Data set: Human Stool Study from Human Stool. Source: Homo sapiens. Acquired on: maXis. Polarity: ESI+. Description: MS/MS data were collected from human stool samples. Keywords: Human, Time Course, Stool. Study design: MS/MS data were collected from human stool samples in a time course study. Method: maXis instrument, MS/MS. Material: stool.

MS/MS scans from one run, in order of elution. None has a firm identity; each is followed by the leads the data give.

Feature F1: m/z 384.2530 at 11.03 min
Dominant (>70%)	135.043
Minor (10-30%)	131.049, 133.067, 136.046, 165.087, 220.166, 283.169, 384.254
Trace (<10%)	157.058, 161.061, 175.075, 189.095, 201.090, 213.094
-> No formula scored well. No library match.

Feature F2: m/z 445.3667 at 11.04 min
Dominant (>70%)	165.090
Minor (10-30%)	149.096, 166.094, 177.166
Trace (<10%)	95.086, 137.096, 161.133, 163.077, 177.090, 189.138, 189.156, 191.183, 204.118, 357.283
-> By mass alone: 161.133 C12H17+, 95.086 C7H11+. No formula scored well. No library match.

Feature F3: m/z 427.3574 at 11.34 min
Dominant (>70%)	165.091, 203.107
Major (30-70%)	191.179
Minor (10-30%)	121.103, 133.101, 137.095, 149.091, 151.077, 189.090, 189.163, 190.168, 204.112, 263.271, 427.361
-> Tentative composition C29H47O2+. A better scan would help confirm this.

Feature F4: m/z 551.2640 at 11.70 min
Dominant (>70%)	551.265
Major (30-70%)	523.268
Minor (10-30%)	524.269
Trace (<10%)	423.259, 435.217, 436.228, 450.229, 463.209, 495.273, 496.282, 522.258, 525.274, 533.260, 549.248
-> Neutral losses: CO to 523.268. No formula scored well. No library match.

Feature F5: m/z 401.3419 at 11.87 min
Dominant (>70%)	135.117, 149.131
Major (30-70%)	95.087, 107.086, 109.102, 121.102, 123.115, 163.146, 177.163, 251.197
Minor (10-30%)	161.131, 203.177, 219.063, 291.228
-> By mass alone: 135.117 C10H15+, 121.102 C9H13+, 109.102 C8H13+, 107.086 C8H11+, 95.087 C7H11+. No formula scored well. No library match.

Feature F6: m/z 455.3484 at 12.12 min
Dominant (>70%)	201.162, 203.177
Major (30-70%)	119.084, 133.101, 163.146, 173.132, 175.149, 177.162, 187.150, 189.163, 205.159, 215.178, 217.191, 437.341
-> No formula scored well. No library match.

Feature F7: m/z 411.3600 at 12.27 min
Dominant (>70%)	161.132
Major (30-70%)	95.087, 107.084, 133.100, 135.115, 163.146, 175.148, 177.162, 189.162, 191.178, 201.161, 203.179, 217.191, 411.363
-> By mass alone: 95.087 C7H11+. No formula scored well. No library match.

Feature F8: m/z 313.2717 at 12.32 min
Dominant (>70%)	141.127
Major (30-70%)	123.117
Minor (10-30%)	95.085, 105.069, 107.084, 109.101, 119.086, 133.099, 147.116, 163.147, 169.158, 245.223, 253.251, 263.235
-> By mass alone: 123.117 C9H15+, 109.101 C8H13+, 95.085 C7H11+. No formula scored well. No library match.

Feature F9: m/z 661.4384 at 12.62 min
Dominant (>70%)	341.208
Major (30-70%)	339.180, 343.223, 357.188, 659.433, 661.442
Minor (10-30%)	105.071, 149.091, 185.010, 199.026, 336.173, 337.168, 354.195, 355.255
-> By mass alone: 105.071 C8H9+. No formula scored well. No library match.

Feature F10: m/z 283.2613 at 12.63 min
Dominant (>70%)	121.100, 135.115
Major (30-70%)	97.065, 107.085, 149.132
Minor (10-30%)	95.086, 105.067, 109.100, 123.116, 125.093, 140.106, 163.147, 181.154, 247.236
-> No formula scored well. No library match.

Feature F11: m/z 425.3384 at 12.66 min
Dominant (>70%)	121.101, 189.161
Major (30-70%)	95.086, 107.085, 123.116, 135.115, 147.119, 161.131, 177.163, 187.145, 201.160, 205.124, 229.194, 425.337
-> By mass alone: 107.085 C8H11+, 95.086 C7H11+. No formula scored well. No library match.

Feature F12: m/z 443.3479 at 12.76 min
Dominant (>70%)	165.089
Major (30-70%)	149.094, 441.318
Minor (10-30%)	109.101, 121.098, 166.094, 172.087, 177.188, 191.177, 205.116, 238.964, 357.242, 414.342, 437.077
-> By mass alone: 172.087 C10H10N3+, 109.101 C8H13+. No formula scored well. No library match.

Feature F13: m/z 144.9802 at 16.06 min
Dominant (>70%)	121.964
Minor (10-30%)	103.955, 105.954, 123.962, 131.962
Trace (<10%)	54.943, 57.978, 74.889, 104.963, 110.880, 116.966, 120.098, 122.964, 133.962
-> Reads as inorganic or metal-containing ion.
